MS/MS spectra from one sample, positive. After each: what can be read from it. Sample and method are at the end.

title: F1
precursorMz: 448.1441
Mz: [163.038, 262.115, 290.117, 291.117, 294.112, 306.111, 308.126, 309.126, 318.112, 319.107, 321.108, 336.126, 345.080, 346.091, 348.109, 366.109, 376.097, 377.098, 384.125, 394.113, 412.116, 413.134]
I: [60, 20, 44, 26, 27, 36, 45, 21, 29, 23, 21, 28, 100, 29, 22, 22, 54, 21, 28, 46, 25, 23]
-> Candidate ion formulas, none certain: C24H23N3O4P+ (100% of fragment height). Mass differences fit 3 H2O to 394.113, CH2O2 + H2O to 384.125. Retention 58 s.

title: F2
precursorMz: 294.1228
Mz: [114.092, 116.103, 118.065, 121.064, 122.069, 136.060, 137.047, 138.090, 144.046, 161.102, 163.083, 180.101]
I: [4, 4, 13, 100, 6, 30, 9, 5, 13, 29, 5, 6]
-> No annotation. Retention 80 s.

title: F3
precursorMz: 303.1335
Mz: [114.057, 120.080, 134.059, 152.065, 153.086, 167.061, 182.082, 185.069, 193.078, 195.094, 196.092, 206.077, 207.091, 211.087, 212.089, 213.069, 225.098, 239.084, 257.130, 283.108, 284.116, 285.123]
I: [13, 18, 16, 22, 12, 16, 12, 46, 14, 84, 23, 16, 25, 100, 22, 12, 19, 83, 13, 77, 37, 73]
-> Mass differences fit H2O to 285.123. Retention 89 s.

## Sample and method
Organism or sample type: Streptomyces sp. QL37
MS platform: microTOF LC
Preparation in this study: Culture extracts diluted 1:10 and analysed by microTOF LC-MS; media controls diluted 1:10 or 1:100.
This injection: medium: R5 medium; genotype: knockout of lugS
Title: Streptomyces species QL37 standards
